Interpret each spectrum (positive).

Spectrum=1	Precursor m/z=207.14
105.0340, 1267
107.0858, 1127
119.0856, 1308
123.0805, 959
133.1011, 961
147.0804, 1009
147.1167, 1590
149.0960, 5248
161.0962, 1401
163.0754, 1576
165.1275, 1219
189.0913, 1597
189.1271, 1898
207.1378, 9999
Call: Fragments with one fitting formula: 165.1275 C11H17O+, 123.0805 C8H11O+, 119.0856 C9H11+, 107.0858 C8H11+. No formula scored well. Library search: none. RT = 2.5 min

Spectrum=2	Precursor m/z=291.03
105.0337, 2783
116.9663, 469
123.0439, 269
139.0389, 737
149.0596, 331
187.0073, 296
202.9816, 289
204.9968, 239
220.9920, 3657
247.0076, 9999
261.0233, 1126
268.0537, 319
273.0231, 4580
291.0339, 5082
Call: No formula scored well. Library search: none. RT = 2.5 min

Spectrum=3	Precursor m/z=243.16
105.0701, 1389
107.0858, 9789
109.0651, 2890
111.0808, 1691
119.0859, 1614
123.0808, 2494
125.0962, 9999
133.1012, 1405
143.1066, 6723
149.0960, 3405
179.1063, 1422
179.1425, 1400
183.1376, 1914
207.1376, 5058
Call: Fragments with one fitting formula: 125.0962 C8H13O+, 123.0808 C8H11O+, 111.0808 C7H11O+, 109.0651 C7H9O+, 107.0858 C8H11+. No formula scored well. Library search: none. RT = 2.5 min

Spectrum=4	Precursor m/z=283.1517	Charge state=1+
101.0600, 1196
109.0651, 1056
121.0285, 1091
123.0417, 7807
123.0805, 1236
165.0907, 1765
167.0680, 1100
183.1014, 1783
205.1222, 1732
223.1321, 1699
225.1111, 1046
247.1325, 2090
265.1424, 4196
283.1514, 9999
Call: Fragments with one fitting formula: 101.0600 C5H9O2+. No formula scored well. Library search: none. RT = 2.5 min

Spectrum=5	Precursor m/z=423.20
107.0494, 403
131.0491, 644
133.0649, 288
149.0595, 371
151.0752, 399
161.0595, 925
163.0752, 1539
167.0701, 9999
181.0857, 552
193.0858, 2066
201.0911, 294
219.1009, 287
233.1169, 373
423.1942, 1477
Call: No formula scored well. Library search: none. RT = 2.5 min

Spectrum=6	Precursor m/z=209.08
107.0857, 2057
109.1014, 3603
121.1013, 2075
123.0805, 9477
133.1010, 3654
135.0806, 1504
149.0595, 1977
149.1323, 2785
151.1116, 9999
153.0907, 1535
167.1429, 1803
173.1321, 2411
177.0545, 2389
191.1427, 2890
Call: Fragments with one fitting formula: 135.0806 C9H11O+, 133.1010 C10H13+, 123.0805 C8H11O+, 109.1014 C8H13+, 107.0857 C8H11+. No formula scored well. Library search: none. RT = 2.5 min

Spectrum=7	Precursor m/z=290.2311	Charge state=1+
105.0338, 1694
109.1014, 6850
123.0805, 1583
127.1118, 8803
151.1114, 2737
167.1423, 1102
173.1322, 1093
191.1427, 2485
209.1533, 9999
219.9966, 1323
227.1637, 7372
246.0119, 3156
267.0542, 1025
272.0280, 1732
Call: No formula scored well. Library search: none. RT = 2.5 min

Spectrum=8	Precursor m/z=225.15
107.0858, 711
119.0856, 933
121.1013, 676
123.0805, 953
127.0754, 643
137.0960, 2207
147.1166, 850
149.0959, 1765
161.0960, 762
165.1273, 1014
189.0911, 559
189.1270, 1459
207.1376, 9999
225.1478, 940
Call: Fragments with one fitting formula: 147.1166 C11H15+, 127.0754 C7H11O2+, 119.0856 C9H11+, 107.0858 C8H11+. No formula scored well. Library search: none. RT = 2.5 min

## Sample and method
Organisms in the study include: Homo sapiens, Felis catus
MS platform: qExactive
Preparation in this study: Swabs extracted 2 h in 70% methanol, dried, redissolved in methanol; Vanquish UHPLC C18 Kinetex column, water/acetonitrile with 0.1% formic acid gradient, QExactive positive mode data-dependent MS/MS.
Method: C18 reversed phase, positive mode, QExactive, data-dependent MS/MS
Extract: 70% methanol swab extract
Dataset: Fermentation Festival Samples GNPS
Keywords: Fermentation
